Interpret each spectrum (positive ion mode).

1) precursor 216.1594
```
• 58.066 [100] C3H8N+
• 59.069 [5]
• 72.081 [8] C4H10N+
• 80.948 [14]
• 86.096 [6] C5H12N+
• 112.076 [5] C6H10NO+
• 118.086 [9] C5H12NO2+ (loss of C6H10O)
• 142.123 [32] C8H16NO+ (loss of C3H6O2)
• 156.852 [4]
• 176.972 [7]
• 192.978 [6]
• 194.944 [5]
• 216.159 [9] C11H22NO3+ precursor
```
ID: Likely formula C11H21NO3 ([M+H]+, ion C11H22NO3+). It comes off at 31 s.

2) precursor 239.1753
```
• 58.066 [17] C3H8N+
• 73.029 [9] C3H5O2+
• 84.960 [7]
• 89.060 [35]
• 90.977 [7]
• 105.034 [8] C7H5O+
• 123.117 [41] C9H15+
• 133.086 [15]
• 140.107 [20] C8H14NO+ (loss of C5H9NO)
• 142.086 [16] C7H12NO2+ (loss of C6H11N)
• 156.011 [11]
• 166.087 [21] C9H12NO2+ (loss of C4H11N)
• 169.134 [12] C9H17N2O+ (loss of C4H6O)
• 171.113 [12] C8H15N2O2+ (loss of C5H8)
• 172.005 [8]
• 181.134 [7] C10H17N2O+ (loss of C3H6O)
• 186.813 [7]
• 194.931 [7]
• 195.123 [11]
• 200.001 [18]
• 218.012 [8]
• 239.175 [100] C13H23N2O2+ precursor
```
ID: Tentative composition C13H23N2O2+. It comes off at 31 s.

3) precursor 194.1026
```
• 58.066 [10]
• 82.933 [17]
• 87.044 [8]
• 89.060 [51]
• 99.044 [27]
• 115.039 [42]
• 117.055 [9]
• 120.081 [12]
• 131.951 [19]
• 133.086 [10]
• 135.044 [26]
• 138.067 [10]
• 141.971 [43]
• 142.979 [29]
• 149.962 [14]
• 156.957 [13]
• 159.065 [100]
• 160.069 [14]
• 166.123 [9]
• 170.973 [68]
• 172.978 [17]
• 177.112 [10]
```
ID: Likely formula C7H12O5 ([M+NH4]+, ion C7H16NO5+). Much of the strong signal is not assigned to this ion. It comes off at 61 s.

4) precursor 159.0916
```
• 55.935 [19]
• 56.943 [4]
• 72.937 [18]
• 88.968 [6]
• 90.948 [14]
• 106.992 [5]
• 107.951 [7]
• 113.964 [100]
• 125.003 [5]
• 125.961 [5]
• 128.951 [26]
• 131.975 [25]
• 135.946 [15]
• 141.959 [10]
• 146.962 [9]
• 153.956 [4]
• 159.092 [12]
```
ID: Tentative composition C10H11N2+. Much of the strong signal is not assigned to this ion. It comes off at 103 s.

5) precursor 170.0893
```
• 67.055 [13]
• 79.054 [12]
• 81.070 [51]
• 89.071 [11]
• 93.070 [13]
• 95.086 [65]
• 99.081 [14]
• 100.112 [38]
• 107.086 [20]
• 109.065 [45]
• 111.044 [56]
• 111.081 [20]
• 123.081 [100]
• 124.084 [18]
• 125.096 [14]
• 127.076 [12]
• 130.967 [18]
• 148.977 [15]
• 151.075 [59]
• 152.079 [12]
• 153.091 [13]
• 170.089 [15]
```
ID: Likely formula C9H12O3 ([M+H]+, ion C9H13O3+). What was isolated is the M+1 isotope of that ion. It comes off at 127 s.

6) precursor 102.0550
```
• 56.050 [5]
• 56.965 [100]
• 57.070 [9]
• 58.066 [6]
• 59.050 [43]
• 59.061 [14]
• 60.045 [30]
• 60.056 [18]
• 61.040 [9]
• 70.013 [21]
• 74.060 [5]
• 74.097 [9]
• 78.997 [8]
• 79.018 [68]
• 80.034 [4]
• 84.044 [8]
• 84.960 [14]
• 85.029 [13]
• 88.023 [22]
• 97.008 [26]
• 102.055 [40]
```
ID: Tentative composition C4H8NO2+. Much of the strong signal is not assigned to this ion. It comes off at 138 s.

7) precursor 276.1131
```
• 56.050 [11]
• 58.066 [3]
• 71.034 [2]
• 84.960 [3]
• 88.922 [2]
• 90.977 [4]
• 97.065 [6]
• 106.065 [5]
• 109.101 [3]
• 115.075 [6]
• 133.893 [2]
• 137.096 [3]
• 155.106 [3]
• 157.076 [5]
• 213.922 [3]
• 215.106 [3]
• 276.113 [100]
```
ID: Small ions: 157.076 C10H9N2+, 137.096 C9H13O+, 109.101 C8H13+, 106.065 C7H8N+, 97.065 C6H9O+, 58.066 C3H8N+, 56.050 C3H6N+. No confident formula. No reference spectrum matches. It comes off at 159 s.

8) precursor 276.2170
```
• 58.066 [65] C3H8N+
• 71.049 [54] C4H7O+
• 90.977 [5]
• 95.086 [18] C7H11+
• 97.065 [5] C6H9O+
• 109.102 [6] C8H13+
• 111.081 [5] C7H11O+
• 115.076 [10] C6H11O2+
• 123.081 [8] C8H11O+
• 127.112 [6] C8H15O+
• 141.091 [100] C8H13O2+
• 142.095 [8]
• 225.046 [9]
• 227.164 [6] C13H23O3+ (loss of CH7NO)
• 235.030 [68]
• 236.031 [17]
• 237.028 [12]
• 238.999 [10]
• 249.114 [4]
• 253.041 [21]
• 254.040 [7]
• 255.039 [7]
```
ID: Likely formula C14H29NO4 ([M+H]+, ion C14H30NO4+). It comes off at 169 s.

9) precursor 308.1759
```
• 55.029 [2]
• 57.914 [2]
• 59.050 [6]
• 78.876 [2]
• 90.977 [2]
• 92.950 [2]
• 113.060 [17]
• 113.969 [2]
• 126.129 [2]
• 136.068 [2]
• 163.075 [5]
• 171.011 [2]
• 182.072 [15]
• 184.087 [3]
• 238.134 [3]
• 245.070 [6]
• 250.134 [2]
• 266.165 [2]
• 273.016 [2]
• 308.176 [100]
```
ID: Tentative composition C19H22N3O+. This scan alone may not settle the call. It comes off at 184 s.

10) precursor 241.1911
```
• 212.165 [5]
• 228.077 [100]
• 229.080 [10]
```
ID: Tentative composition C13H25N2O2+. This ion alone may not settle the call. Much of the strong signal is not assigned to this ion. It comes off at 190 s.

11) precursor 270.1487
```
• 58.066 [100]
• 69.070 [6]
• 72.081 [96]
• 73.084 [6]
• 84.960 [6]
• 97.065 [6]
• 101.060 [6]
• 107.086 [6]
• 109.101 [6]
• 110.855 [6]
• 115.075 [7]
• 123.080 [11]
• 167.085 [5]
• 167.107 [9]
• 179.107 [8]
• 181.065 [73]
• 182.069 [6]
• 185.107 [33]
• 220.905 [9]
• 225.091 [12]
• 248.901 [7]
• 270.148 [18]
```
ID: Precursor loses C2H7N to 225.091. Tentative formulas, best first: C17H20NO2+ 0.67. Assuming C17H20NO2+: assigned ions: 225.091 C15H13O2+, 181.065 C13H9O+, 179.107 C11H15O2+, 167.107 C10H15O2+, 167.085 C13H11+, 123.080 C8H11O+, 115.075 C6H11O2+, 109.101 C8H13+, 107.086 C8H11+, 101.060 C5H9O2+, 97.065 C6H9O+, 72.081 C4H10N+, 69.070 C5H9+, 58.066 C3H8N+. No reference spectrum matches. It comes off at 196 s.

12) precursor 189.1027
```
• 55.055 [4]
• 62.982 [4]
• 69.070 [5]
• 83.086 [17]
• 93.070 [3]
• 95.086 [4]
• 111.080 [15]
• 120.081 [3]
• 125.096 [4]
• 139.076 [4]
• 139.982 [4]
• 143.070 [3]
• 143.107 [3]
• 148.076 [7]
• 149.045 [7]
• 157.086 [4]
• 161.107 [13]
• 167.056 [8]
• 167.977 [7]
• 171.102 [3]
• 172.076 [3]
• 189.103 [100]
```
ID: Tentative composition C11H13N2O+. It comes off at 200 s.

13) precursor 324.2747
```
• 57.070 [13] C4H9+
• 59.050 [100] C3H7O+
• 115.112 [15] C7H15O+
• 117.091 [5] C6H13O2+
• 173.154 [13] C10H21O2+
• 307.247 [6] C16H35O5+ (loss of NH3)
```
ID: Likely formula C16H34O5 ([M+NH4]+, ion C16H38NO5+). Class: Organooxygen compounds. It comes off at 270 s.
Possible structures for C16H34O5 [M+NH4]+ (probability): CCCCOCC(C)OCC(C)OCC(C)OCC(C)O, p=30% | 3-[3-[3-(3-butoxypropoxy)propoxy]propoxy]propan-1-ol, CCCCOCCCOCCCOCCCOCCCO, p=21% | 2-[2-[2-(2-butoxypropoxy)propoxy]propoxy]propan-1-ol, CCCCOC(C)COC(C)COC(C)COC(C)CO, p=7% | something else, p=42%

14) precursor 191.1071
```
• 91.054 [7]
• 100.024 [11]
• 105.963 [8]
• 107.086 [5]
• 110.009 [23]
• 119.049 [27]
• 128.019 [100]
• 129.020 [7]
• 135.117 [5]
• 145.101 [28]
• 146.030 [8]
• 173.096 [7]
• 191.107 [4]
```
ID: Tentative composition C12H15O2+. Possibly formed in the source. Much of the strong signal is not assigned to this ion. It comes off at 281 s.

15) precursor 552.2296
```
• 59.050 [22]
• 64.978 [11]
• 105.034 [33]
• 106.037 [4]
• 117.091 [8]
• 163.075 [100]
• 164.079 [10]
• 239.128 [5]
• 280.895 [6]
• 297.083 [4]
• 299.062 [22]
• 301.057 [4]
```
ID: Small ions: 117.091 C6H13O2+, 59.050 C3H7O+. No confident formula. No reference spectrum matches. It comes off at 410 s.

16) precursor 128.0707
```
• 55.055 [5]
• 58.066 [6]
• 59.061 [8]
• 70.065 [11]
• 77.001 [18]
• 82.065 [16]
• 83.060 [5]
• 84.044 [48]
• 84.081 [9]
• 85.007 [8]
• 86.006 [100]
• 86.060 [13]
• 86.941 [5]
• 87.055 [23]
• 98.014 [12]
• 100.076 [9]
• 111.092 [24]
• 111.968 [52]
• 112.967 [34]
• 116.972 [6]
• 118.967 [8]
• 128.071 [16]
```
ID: Tentative composition C6H10NO2+. Much of the strong signal is not assigned to this ion. It comes off at 501 s.

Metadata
Run details: blank injection
